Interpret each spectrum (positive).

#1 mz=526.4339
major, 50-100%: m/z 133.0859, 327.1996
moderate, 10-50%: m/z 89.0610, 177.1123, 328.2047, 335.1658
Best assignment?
Ion formula C27H60NO8+; adduct and structure open. This scan alone may not settle the call. Eluted at 8.2 min.

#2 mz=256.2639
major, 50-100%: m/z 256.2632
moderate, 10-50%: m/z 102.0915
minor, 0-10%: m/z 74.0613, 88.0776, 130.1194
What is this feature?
Tentatively Palmitamide, CCCCCCCCCCCCCCCC(N)=O or a related isomer (C16H33NO, [M+H]+). Eluted at 8.4 min.

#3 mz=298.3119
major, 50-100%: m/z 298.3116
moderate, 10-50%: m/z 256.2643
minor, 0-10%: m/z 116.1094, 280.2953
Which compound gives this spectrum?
Losses from the precursor: C3H6 to 256.2643. C19H40NO+; most likely C19H39NO as [M+H]+. No structure assigned. This scan alone may not settle the call. (p = 0.75). Eluted at 9.3 min.

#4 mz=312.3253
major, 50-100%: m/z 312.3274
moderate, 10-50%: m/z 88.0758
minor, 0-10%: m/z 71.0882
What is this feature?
Ion formula C20H42NO+; adduct and structure open. (p = 1.00). Eluted at 9.4 min.
Chance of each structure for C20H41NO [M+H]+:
4-hexadecylmorpholine, CCCCCCCCCCCCCCCCN1CCOCC1: 0.11
N-hexadecyl-2-methylpropanamide, CCCCCCCCCCCCCCCCNC(=O)C(C)C: 0.03
not listed: 0.86

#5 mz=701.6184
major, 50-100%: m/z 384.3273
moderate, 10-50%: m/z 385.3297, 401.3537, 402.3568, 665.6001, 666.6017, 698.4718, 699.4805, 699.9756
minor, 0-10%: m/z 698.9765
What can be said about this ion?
Losses from the precursor: 2 H2O to 665.6001. Fragment formulas: 665.6001 C44H77N2O2+, 401.3537 C26H45N2O+, 384.3273 C26H42NO+. Ion formula probably C44H81N2O4+. Class: Fatty Acyls. (p = 0.67). Eluted at 9.6 min.
Chance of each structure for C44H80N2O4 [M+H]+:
CCCCCCC(O)CCCCCCCCCCC(=O)NCc1cccc(CNC(=O)CCCCCCCCCCC(O)CCCCCC)c1: 0.28
CCCCCCC(O)CCCCCCCCCCC(=O)NCc1ccc(CNC(=O)CCCCCCCCCCC(O)CCCCCC)cc1: 0.17
CCCCCCCC(O)CCCCCCCCCC(=O)NCc1cccc(CNC(=O)CCCCCCCCCC(O)CCCCCCC)c1: 0.03
not listed: 0.52

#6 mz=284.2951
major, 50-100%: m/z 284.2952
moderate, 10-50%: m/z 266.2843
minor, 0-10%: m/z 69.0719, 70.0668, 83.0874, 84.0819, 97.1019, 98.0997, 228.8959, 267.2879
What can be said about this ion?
Losses from the precursor: H2O to 266.2843. Ion formula C18H38NO+; adduct and structure open. This scan alone may not settle the call. Eluted at 9.9 min.

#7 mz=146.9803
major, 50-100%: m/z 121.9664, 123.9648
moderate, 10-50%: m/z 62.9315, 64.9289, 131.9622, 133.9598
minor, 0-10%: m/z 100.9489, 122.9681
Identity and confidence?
Likely inorganic or metal-containing ion. (p = 0.80). Eluted at 9.9 min.

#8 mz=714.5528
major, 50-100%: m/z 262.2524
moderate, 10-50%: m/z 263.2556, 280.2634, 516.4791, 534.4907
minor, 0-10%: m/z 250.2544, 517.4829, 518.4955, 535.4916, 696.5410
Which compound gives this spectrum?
Losses from the precursor: C6H12O6 to 534.4907. Assigned ions: 516.4791 C34H62NO2+, 280.2634 C18H34NO+, 262.2524 C18H32N+. Tentatively the lipid HexCer 34:2;O3 (C40H75NO9, [M+H]+). (p = 0.53). Eluted at 10.0 min.

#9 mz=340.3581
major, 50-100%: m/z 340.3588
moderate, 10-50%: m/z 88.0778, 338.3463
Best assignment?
Ion formula C22H46NO+; adduct and structure open. This scan alone may not settle the call. Eluted at 10.0 min.

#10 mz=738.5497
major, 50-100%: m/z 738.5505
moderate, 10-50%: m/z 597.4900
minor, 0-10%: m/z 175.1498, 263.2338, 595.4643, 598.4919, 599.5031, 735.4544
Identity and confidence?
Ion formula probably C40H77NNaO9+. Another ion of the same compound would help confirm this. (p = 0.86). Eluted at 10.2 min.

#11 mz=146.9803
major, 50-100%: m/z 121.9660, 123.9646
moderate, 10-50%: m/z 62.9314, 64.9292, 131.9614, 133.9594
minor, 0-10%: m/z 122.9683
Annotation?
Likely inorganic or metal-containing ion. (p = 0.80). Eluted at 10.5 min.

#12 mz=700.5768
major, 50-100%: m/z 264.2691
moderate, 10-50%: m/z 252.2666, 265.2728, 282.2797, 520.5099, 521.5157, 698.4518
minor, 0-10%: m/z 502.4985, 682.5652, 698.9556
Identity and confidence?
Fragment formulas: 682.5652 C40H76NO7+, 520.5099 C34H66NO2+, 282.2797 C18H36NO+, 264.2691 C18H34N+. Tentatively the lipid HexCer 34:1;O2 (C40H77NO8, [M+H]+). (p = 0.61). Eluted at 10.5 min.

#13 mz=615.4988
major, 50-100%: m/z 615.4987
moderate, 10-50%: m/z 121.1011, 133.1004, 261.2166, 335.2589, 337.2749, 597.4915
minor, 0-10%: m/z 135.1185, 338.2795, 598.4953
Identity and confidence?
Ion formula C39H67O5+; adduct and structure open. This scan alone may not settle the call. Eluted at 10.5 min.

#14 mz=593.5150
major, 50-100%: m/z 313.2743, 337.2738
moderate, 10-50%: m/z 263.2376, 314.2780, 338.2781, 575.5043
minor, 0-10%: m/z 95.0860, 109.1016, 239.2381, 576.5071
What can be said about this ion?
Losses from the precursor: H2O to 575.5043. Fragment formulas: 337.2738 C21H37O3+, 313.2743 C19H37O3+. Ion formula probably C37H69O5+. Eluted at 10.6 min.

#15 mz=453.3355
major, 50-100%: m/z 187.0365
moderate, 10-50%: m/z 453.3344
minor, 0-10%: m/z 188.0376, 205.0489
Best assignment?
Ion formula probably C28H46NaO3+. (p = 0.58). Eluted at 10.7 min.
Chance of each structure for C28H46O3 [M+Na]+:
Cc1c(O)cc2c(c1C=O)OC(C)(CCCC(C)CCCC(C)CCCC(C)C)CC2: 0.11
Cc1cc(O)c(C=O)c2c1OC(C)(CCCC(C)CCCC(C)CCCC(C)C)CC2: 0.10
CC(=O)c1c(O)ccc2c1OC(C)(CCCC(C)CCCC(C)CCCC(C)C)CC2: 0.06
CC(=O)c1cc2c(cc1O)OC(C)(CCCC(C)CCCC(C)CCCC(C)C)CC2: 0.04
not listed: 0.69

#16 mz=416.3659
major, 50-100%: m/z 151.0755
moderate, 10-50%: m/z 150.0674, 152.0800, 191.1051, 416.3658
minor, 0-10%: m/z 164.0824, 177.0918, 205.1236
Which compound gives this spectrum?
Formula candidates: C24H51NO2P+ (score 0.09, explains 50%). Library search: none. Eluted at 10.9 min.

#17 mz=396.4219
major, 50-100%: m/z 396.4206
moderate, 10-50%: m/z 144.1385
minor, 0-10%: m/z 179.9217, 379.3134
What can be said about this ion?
Ion formula probably C26H54NO+. This scan alone may not settle the call. (p = 0.88). Eluted at 10.9 min.
Chance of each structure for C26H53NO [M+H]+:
N-octadecyloctanamide, CCCCCCCCCCCCCCCCCCNC(=O)CCCCCCC: 0.25
2,3-dimethyl-N-octadecylhexanamide, CCCCCCCCCCCCCCCCCCNC(=O)C(C)C(C)CCC: 0.08
not listed: 0.67

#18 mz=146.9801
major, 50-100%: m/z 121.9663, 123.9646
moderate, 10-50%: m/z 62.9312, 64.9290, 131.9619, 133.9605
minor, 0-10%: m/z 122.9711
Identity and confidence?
Likely inorganic or metal-containing ion. (p = 0.80). Eluted at 11.0 min.

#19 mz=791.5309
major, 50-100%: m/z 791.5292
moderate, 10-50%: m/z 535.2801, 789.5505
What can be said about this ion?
Ion formula probably C45H75O11+. This scan alone may not settle the call. Eluted at 11.0 min.

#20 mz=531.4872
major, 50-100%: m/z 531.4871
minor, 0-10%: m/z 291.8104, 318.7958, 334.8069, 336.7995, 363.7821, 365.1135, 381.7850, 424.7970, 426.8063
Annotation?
Ion formula C32H64N2NaO2+; adduct and structure open. Another ion of the same compound would help confirm this. Eluted at 11.2 min.

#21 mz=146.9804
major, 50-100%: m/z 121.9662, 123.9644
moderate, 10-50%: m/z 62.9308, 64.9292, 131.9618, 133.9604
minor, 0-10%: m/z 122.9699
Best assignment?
Likely inorganic or metal-containing ion. (p = 0.80). Eluted at 11.5 min.

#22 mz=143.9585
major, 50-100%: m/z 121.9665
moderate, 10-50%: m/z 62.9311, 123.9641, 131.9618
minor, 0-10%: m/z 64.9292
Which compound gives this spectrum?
Likely inorganic or metal-containing ion. (p = 0.80). Eluted at 11.5 min.

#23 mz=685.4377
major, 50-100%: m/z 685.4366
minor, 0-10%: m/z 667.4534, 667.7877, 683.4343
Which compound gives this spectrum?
Ion formula C42H63NaO4P+; adduct and structure open. Another ion of the same compound would help confirm this. Eluted at 11.8 min.

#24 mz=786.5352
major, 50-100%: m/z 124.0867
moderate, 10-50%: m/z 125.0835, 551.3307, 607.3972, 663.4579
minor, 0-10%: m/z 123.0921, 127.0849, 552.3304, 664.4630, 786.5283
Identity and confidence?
No confident formula. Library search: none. Eluted at 11.9 min.

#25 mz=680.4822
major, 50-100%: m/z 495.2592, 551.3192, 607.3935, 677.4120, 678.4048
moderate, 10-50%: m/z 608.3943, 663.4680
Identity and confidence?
Ion formula probably C42H67NO4P+. This scan alone may not settle the call. Much of the strong signal is not assigned to this ion. Eluted at 11.9 min.

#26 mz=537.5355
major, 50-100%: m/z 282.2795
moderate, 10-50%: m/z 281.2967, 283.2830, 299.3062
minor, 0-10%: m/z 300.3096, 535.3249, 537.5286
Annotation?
Fragments: 299.3062 C18H39N2O+, 282.2795 C18H36NO+, 281.2967 C18H37N2+. Tentatively N-[2-(hexadecanoylamino)ethyl]hexadecanamide, CCCCCCCCCCCCCCCC(=O)NCCNC(=O)CCCCCCCCCCCCCCC or a related isomer (C34H68N2O2, [M+H]+). (p = 0.68). Eluted at 12.0 min.
Chance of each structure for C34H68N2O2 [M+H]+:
N-[2-(hexadecanoylamino)ethyl]hexadecanamide, CCCCCCCCCCCCCCCC(=O)NCCNC(=O)CCCCCCCCCCCCCCC: 0.68
not listed: 0.32

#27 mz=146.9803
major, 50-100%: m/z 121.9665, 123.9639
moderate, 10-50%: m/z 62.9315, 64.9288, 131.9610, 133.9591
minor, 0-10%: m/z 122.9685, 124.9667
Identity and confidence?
Likely inorganic or metal-containing ion. (p = 0.80). Eluted at 12.0 min.

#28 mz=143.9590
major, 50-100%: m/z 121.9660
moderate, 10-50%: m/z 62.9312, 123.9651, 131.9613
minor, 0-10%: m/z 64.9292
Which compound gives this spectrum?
Likely inorganic or metal-containing ion. (p = 0.80). Eluted at 12.3 min.

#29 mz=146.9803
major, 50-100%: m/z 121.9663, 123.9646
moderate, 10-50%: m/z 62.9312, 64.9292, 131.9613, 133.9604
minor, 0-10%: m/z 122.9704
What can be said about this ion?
Likely inorganic or metal-containing ion. (p = 0.80). Eluted at 12.6 min.

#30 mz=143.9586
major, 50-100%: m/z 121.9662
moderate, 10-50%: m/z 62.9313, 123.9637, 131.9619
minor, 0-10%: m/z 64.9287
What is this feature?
Likely inorganic or metal-containing ion. (p = 0.80). Eluted at 13.0 min.

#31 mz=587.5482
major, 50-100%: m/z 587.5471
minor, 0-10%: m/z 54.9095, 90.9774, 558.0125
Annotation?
Ion formula C36H72N2NaO2+; adduct and structure open. Another ion of the same compound would help confirm this. Eluted at 13.0 min.

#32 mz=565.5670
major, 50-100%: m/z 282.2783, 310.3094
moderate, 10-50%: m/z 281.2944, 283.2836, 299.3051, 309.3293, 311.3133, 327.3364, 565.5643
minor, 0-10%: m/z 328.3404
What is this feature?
Ion formula probably C36H73N2O2+. The call may need more than this one scan. Eluted at 13.1 min.

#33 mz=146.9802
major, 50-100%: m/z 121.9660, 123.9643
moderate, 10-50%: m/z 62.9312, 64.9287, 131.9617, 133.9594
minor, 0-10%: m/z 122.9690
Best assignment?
Likely inorganic or metal-containing ion. (p = 0.80). Eluted at 13.2 min.

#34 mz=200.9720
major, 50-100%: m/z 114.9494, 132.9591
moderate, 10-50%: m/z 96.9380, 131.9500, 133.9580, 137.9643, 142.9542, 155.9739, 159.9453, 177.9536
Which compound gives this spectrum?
Likely inorganic or metal-containing ion. (p = 0.80). Eluted at 13.2 min.

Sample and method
Source given for the study: food metagenome
Mass spectrometer: maXis
Preparation in this study: Global FoodOmics ethanol extraction; C18 reversed-phase UHPLC; Bruker maXis Impact QTOF, positive polarity data-dependent LC-MS/MS.
Sample metadata: extract: ethanol; method: C18 RP-UHPLC, positive mode, Bruker maXis Impact; material: blueberry, organic, Costco (1/4 of one); food type: Blueberries_raw; setting: food
Study: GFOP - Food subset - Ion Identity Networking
Tags: GFOP, Food, FoodOmics, untargeted metabolomics
